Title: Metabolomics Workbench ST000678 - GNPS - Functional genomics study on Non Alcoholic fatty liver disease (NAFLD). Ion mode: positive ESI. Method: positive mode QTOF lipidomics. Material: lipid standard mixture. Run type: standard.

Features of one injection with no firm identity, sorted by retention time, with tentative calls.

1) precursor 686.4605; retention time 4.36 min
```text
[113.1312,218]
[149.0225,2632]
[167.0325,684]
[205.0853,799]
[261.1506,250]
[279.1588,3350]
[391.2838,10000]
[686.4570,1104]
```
Candidate ion formulas, none certain: C40H64NO8+ 0.14.

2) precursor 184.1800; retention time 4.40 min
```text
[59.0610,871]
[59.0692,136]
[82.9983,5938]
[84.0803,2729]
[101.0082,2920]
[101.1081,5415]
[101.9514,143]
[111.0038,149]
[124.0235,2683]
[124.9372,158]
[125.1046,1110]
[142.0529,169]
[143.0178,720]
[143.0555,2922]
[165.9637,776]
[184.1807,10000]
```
Ion formula probably C10H22N3+. This ion alone may not settle the call.

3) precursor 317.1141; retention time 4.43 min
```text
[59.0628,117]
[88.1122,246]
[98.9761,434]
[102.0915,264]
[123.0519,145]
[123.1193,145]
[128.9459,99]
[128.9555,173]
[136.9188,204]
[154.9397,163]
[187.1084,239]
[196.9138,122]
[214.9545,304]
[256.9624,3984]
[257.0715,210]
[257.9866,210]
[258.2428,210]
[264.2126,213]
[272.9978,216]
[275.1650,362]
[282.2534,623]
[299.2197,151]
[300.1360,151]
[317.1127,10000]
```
Ion formula probably C16H22KO4+. This ion alone may not settle the call.

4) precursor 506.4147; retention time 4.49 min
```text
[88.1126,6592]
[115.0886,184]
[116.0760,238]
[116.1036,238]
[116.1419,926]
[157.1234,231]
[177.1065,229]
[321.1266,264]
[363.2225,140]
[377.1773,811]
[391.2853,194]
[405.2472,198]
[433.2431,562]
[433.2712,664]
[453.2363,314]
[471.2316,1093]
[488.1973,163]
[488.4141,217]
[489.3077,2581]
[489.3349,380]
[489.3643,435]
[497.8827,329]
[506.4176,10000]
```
Low-mass fragments fit 116.1419 C7H18N+, 88.1126 C5H14N+.

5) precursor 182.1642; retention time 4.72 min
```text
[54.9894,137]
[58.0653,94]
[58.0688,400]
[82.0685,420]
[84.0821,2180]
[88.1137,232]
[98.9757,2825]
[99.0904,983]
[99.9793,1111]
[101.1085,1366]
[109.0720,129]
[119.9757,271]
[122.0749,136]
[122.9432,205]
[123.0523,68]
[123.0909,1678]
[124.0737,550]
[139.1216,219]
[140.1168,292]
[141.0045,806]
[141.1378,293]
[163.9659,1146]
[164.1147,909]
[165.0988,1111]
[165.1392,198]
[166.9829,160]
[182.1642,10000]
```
Ion formula probably C10H20N3+. The call may need more than this one scan.

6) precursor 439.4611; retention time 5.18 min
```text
[59.0633,655]
[88.1128,7676] = C5H14N+
[89.1167,322]
[102.1271,344] = C6H16N+
[263.0434,368]
[318.9896,913]
[338.3368,418]
[352.3553,2717] = C23H46NO+
[379.1254,719]
[379.1595,442]
[379.1946,332]
[379.3115,443]
[397.2966,226]
[398.2972,1643]
[421.3336,175]
[422.3563,1050]
[439.4581,10000] = precursor
```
Composition C28H59N2O+; not identified further. A better scan would help confirm this. Confidence 0.92.

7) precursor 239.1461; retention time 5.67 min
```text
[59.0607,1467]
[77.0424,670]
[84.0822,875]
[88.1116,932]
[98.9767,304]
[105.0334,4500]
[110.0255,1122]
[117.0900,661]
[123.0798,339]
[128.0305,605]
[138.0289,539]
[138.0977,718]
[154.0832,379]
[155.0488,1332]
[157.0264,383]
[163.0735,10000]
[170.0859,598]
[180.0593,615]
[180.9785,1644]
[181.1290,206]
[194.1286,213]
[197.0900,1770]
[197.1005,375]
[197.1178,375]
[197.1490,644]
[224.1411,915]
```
Low-mass fragments fit 88.1116 C5H14N+, 59.0607 C2H7N2+.

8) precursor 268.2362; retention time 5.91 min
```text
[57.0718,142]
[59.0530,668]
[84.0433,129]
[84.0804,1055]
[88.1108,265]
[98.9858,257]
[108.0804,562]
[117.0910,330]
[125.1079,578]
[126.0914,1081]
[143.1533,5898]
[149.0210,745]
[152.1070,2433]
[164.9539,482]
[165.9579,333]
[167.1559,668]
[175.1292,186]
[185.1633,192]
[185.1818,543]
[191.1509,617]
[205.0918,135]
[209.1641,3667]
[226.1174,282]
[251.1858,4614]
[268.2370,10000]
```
Low-mass fragments fit 143.1533 C8H19N2+, 108.0804 C7H10N+, 84.0804 C5H10N+.

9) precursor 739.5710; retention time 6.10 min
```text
[556.5049,1599]
[680.4971,3040] = C37H72NNaO6P+
[737.2084,90]
[739.5693,10000] = precursor
```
Likely formula C40H81N2O6P ([M+Na]+, ion C40H81N2NaO6P+). Confidence 0.88.

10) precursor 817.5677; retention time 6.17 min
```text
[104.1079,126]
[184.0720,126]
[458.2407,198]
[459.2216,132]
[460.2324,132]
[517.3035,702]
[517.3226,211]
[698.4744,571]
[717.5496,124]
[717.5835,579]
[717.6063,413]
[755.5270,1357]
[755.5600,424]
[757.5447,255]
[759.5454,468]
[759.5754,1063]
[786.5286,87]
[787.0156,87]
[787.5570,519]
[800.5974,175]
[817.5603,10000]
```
Neutral losses: CH2O to 787.5570, C2H4O2 to 757.5447. Low-mass fragments fit 104.1079 C5H14NO+.

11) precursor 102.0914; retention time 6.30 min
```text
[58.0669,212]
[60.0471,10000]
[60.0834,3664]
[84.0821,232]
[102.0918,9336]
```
Ion formula probably C5H12NO+.

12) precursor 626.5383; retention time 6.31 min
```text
[139.1094,273]
[185.1160,341]
[199.1287,227]
[225.1427,299]
[259.2062,372]
[277.2191,3167]
[295.2247,4038] = C18H31O3+
[309.2424,4812] = C19H33O3+
[327.2563,3660]
[591.5062,1125]
[609.5071,9956] = C37H69O6+
[626.5329,10000] = precursor
```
Composition C37H72NO6+; not identified further. Class: Glycerolipids. A better scan would help confirm this. Confidence 0.92.

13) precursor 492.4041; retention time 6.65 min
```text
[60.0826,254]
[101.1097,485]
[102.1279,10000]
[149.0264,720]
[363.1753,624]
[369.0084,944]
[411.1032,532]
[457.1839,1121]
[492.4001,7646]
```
Low-mass fragments fit 102.1279 C6H16N+. Candidate ion formulas, none certain: C30H54NO4+ 0.23.

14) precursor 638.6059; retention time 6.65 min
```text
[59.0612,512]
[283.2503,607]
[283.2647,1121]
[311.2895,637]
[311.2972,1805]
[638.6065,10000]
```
Ion formula probably C40H80NO4+. A better scan would help confirm this.

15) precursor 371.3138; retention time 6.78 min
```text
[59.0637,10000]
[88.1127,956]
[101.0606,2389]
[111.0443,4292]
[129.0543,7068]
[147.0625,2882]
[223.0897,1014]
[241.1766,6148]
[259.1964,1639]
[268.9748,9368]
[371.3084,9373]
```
Composition C22H43O4+; not identified further. A better scan would help confirm this.

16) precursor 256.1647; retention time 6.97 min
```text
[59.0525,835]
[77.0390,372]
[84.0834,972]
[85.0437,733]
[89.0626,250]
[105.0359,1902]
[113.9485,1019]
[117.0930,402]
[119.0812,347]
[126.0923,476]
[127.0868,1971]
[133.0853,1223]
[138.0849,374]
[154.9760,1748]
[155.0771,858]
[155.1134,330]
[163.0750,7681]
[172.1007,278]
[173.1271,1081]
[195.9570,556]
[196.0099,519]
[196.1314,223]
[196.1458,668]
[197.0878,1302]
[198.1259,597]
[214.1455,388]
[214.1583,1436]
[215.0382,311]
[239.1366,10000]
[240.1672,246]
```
Neutral losses: NH3 to 239.1366. Candidate ion formulas, none certain: C12H22N3O3+ 0.94. If right, neutral C12H21N3O3, [M+H]+. Under C12H22N3O3+: peaks explained: 239.1366 C12H19N2O3+, 173.1271 C8H17N2O2+, 163.0750 C10H11O2+, 127.0868 C6H11N2O+, 126.0923 C7H12NO+.
